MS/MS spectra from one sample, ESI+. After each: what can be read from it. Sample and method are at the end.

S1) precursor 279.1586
149.0233 [999] [C8H5O3+]
Assignment: Likely formula C16H22O4 ([M+H]+, ion C16H23O4+). Likely class: Benzene and substituted derivatives. Confidence 0.99. RT 6.3 min.
Candidates for C16H22O4 [M+H]+, with the chance of each: Dibutyl phthalate, CCCCOC(=O)c1ccccc1C(=O)OCCCC: 30%; Diisobutyl phthalate, CC(C)COC(=O)c1ccccc1C(=O)OCC(C)C: 7%; MEHP, CCCCC(CC)COC(=O)c1ccccc1C(=O)O: 5%; other: 58%

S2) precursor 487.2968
375.1719 [999] [C21H28O4P+]
319.1095 [169] [C17H20O4P+]
431.2348 [159] [C25H36O4P+]
Assignment: Tentatively CC(C)(C)c1cc2c(c(C(C)(C)C)c1)OP(=O)(O)Oc1c(cc(C(C)(C)C)cc1C(C)(C)C)C2 (C29H43O4P, [M+H]+). Likely class: Organic phosphoric acids and derivatives. Confidence 0.54. RT 6.0 min.
Candidates for C29H43O4P [M+H]+, with the chance of each: CC(C)(C)c1cc2c(c(C(C)(C)C)c1)OP(=O)(O)Oc1c(cc(C(C)(C)C)cc1C(C)(C)C)C2: 54%; CC(C)(C)c1ccc2c(C(C)(C)C)c1Cc1c(C(C)(C)C)ccc(c1C(C)(C)C)OP(=O)(O)O2: 4%; COP1(=O)Oc2c(cc(C(C)(C)C)cc2C(C)(C)C)-c2cc(C(C)(C)C)cc(C(C)(C)C)c2O1: 4%; CC(C)(C)c1cc2c(c(C(C)(C)C)c1)Cc1c(cc(C(C)(C)C)cc1C(C)(C)C)OP(=O)(O)O2: 4%; other: 34%

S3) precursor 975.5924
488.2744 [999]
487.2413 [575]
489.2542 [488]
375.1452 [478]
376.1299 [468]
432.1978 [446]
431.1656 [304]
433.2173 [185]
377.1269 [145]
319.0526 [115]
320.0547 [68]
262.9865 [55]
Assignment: Best ion formula, uncertain: C58H87O8P2+. What was isolated is the M+2 isotope of that ion. Confidence 0.72. RT 6.2 min.

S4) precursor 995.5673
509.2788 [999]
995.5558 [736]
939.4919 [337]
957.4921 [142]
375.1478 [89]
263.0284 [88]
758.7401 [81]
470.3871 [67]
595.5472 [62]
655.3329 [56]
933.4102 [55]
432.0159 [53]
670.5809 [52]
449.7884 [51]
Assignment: Best ion formula, uncertain: C58H86NaO8P2+. Another ion of the same compound would help confirm this. Confidence 0.81. RT 6.1 min.

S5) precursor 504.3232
375.1718 [999] [C21H28O4P+]
431.2345 [732] [C25H36O4P+]
487.2968 [220] [C29H44O4P+]
319.1094 [54] [C17H20O4P+]
Assignment: Best ion formula, uncertain: C29H47NO4P+. Confidence 0.59. RT 6.0 min.
Candidates for C29H43O4P [M+NH4]+, with the chance of each: CC(C)(C)c1cc2c(c(C(C)(C)C)c1)OP(=O)(O)Oc1c(cc(C(C)(C)C)cc1C(C)(C)C)C2: 47%; other: 53%

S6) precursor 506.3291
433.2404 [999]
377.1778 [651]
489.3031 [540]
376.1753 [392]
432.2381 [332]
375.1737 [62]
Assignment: Precursor loses NH3 to 489.3031. Candidate ion formulas, none certain: C29H48NO4S+ (48% of fragment height); C23H49NNaO9+ (48% of fragment height). If C29H48NO4S+: main product ions: 489.3031 C29H45O4S+, 433.2404 C25H37O4S+, 377.1778 C21H29O4S+. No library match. RT 6.1 min.

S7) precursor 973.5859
487.2599 [999]
375.1021 [521] [C26H15O3+]
431.2039 [503]
319.1506 [138]
889.1841 [90]
895.5665 [72]
892.1416 [65]
915.6398 [63]
891.3478 [63]
888.2053 [60]
531.4099 [52]
263.1233 [46]
913.2559 [40]
Assignment: Best ion formula, uncertain: C58H87O8P2+. A better scan would help confirm this. Confidence 0.79. RT 6.3 min.
Candidates for C29H43O4P [2M+H]+, with the chance of each: CC(C)(C)c1cc2c(c(C(C)(C)C)c1)OP(=O)(O)Oc1c(cc(C(C)(C)C)cc1C(C)(C)C)C2: 30%; other: 70%

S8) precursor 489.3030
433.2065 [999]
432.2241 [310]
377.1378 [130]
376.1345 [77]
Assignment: Best ion formula, uncertain: C29H44O4P+. What was isolated is the M+2 isotope of that ion. RT 6.3 min.

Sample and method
Source: Homo sapiens
Mass spectrometer: LTQ Orbitrap Velos
This injection: time: 24 h post infection; strain: Huh7 cell line; method: positive ion mode lipidomics, LC-MS/MS; treatment: Zika virus infection; material: cultured cells (lipid extract)
Title: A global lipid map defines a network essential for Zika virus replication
